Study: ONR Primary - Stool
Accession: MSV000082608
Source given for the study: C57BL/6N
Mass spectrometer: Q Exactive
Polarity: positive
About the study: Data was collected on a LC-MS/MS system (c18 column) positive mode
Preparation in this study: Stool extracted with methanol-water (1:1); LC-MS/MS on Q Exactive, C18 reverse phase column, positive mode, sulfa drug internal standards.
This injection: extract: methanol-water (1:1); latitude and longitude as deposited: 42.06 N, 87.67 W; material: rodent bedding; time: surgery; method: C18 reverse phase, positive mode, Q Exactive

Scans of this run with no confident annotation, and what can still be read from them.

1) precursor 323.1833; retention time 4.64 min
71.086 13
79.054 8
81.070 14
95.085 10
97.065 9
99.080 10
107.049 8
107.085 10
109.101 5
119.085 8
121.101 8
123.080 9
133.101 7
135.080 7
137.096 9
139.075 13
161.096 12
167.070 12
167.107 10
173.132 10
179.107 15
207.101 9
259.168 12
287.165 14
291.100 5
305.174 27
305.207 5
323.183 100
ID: Precursor loses H2O to 305.174, CH2O2 + H2O to 259.168. Small ions: 173.132 C13H17+, 137.096 C9H13O+, 133.101 C10H13+, 123.080 C8H11O+, 121.101 C9H13+, 119.085 C9H11+, 109.101 C8H13+, 107.085 C8H11+, 107.049 C7H7O+, 99.080 C6H11O+, 97.065 C6H9O+, 95.085 C7H11+, 81.070 C6H9+, 79.054 C6H7+, 71.086 C5H11+.

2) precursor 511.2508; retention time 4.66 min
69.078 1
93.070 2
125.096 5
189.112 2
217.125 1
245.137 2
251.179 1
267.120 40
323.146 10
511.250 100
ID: Ion formula probably C24H40NaO10+.
Fragment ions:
- 511.250 precursor
- 323.146 C15H24NaO6+ loss of C9H16O4
- 267.120 C12H20NaO5+
- 245.137 C12H21O5+
- 189.112 C9H17O4+
- 125.096 C8H13O+
- 93.070 C7H9+

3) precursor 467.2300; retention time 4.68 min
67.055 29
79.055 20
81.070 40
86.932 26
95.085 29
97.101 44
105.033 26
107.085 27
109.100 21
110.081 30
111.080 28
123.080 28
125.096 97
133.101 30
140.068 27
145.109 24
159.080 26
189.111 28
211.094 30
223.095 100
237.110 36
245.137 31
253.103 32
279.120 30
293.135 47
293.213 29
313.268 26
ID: Small ions: 125.096 C8H13O+, 123.080 C8H11O+, 111.080 C7H11O+, 107.085 C8H11+, 97.101 C7H13+, 95.085 C7H11+, 81.070 C6H9+, 79.055 C6H7+, 67.055 C5H7+.
